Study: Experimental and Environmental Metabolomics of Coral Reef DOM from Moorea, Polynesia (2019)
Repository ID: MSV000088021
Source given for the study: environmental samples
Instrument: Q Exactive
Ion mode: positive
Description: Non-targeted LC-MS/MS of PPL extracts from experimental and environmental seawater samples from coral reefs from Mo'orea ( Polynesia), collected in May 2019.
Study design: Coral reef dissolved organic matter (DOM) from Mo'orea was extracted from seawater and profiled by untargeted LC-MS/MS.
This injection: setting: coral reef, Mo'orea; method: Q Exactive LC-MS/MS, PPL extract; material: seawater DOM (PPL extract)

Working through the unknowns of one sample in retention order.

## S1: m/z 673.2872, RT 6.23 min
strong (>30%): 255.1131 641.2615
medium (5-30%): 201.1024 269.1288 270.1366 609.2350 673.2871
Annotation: Losses from the precursor: CH4O to 641.2615. Ranked ion formulas (unconfirmed): C36H41N4O9+, score 0.14.

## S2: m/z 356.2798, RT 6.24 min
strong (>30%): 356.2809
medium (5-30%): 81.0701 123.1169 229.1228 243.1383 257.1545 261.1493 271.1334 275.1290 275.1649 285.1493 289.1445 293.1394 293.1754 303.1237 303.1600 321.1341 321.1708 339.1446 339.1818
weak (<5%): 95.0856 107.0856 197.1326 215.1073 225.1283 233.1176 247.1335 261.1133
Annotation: Ion C20H38NO4+, likely [M+H]+ of C20H37NO4; structure open.

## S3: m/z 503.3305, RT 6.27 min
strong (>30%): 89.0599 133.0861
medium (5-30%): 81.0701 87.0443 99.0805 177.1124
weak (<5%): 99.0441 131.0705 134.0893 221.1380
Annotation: Low-mass fragments fit 133.0861 C6H13O3+, 99.0805 C6H11O+, 89.0599 C4H9O2+, 87.0443 C4H7O2+, 81.0701 C6H9+. Possible markers: 133.0861 (polyethylene glycol unit), 89.0599 (polyethylene glycol unit).

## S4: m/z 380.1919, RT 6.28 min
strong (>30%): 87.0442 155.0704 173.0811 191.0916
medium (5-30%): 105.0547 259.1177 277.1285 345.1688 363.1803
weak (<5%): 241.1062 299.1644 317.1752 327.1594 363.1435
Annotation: Likely CC(O)CC(=O)OC(C)CC(=O)OC(C)CC(=O)OC(C)CC(=O)O (C16H26O9, [M+NH4]+). Likely class: Carboxylic acids and derivatives.
Peak assignments: 277.1285: C12H21O7+ | 259.1177: C12H19O6+ | 191.0916: C8H15O5+ | 173.0811: C8H13O4+ | 155.0704: C8H11O3+ | 105.0547: C4H9O3+ | 87.0442: C4H7O2+
Structure candidates for C16H26O9 [M+NH4]+, most likely first: CC(O)CC(=O)OC(C)CC(=O)OC(C)CC(=O)OC(C)CC(=O)O, p=71% | not listed, p=29%

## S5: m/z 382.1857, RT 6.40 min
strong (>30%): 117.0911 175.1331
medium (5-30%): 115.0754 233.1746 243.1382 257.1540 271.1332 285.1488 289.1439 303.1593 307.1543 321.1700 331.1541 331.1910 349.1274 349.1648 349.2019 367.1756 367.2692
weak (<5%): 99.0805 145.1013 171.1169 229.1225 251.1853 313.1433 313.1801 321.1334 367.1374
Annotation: Ion C19H28NO7+, likely [M+NH4]+ of C19H24O7; structure open. A better scan would help confirm this.
Peak assignments: 321.1700: C18H25O5+ (CH3NO2 lost) | 321.1334: C17H21O6+ (C2H7NO lost) | 307.1543: C17H23O5+ (C2H5NO2 lost) | 303.1593: C18H23O4+ (CH5NO3 lost) | 289.1439: C17H21O4+ (C2H7NO3 lost) | 285.1488: C18H21O3+ (CH7NO4 lost) | 271.1332: C17H19O3+ | 257.1540: C17H21O2+ | 243.1382: C16H19O2+ | 229.1225: C15H17O2+ | 175.1331: C9H19O3+ | 171.1169: C13H15+ | 145.1013: C11H13+ | 117.0911: C6H13O2+ | 115.0754: C6H11O2+ | 99.0805: C6H11O+

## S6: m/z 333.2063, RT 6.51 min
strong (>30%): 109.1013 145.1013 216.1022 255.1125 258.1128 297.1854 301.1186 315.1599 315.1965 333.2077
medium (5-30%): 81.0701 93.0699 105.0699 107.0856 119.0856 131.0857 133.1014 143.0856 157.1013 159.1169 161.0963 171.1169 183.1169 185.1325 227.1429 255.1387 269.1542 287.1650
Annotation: Ion C20H29O4+, likely [M+H]+ of C20H28O4; structure open.
Peak assignments: 333.2077: C20H29O4+ (precursor) | 315.1965: C20H27O3+ (H2O lost) | 297.1854: C20H25O2+ (2 H2O lost) | 287.1650: C18H23O3+ (C2H6O lost) | 269.1542: C18H21O2+ (C2H8O2 lost) | 255.1387: C17H19O2+ (C3H10O2 lost) | 227.1429: C16H19O+ | 185.1325: C14H17+ | 183.1169: C14H15+ | 171.1169: C13H15+ | 161.0963: C11H13O+ | 159.1169: C12H15+ | 157.1013: C12H13+ | 145.1013: C11H13+ | 143.0856: C11H11+ | 133.1014: C10H13+ | 131.0857: C10H11+ | 119.0856: C9H11+ | 109.1013: C8H13+ | 107.0856: C8H11+ | 105.0699: C8H9+ | 93.0699: C7H9+ | 81.0701: C6H9+

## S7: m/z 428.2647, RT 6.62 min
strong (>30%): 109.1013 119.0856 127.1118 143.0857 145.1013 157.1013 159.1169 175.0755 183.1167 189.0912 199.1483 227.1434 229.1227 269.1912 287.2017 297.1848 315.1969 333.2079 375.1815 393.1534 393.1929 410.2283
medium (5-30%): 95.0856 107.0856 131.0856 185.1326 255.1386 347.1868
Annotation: Ion C22H38NO7+, likely [M+NH4]+ of C22H34O7; structure open.
Peak assignments: 297.1848: C20H25O2+ | 287.2017: C19H27O2+ | 269.1912: C19H25O+ | 229.1227: C15H17O2+ | 227.1434: C16H19O+ | 199.1483: C15H19+ | 189.0912: C12H13O2+ | 185.1326: C14H17+ | 183.1167: C14H15+ | 175.0755: C11H11O2+ | 159.1169: C12H15+ | 157.1013: C12H13+ | 145.1013: C11H13+ | 143.0857: C11H11+ | 131.0856: C10H11+ | 127.1118: C8H15O+ | 119.0856: C9H11+ | 109.1013: C8H13+ | 107.0856: C8H11+ | 95.0856: C7H11+

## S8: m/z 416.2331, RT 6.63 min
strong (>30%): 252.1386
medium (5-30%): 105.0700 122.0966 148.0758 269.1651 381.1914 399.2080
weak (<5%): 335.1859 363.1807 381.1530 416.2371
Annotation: Ion C26H30N3O2+, likely [M+H]+ of C26H29N3O2; structure open. Likely class: Benzene and substituted derivatives. A better scan would help confirm this.
Peak assignments: 416.2371: C26H30N3O2+ (precursor) | 399.2080: C26H27N2O2+ (NH3 lost) | 269.1651: C17H21N2O+ | 252.1386: C17H18NO+ | 148.0758: C9H10NO+ | 122.0966: C8H12N+ | 105.0700: C8H9+
Structure candidates for C26H29N3O2 [M+H]+, most likely first: Molleurea A, O=C(NCCc1ccccc1)NCCc1ccccc1C(=O)NCCc1ccccc1, p=38% | NCCc1ccccc1C(=O)NCCc1ccccc1C(=O)NCCc1ccccc1 (in silico), p=3% | not listed, p=59%
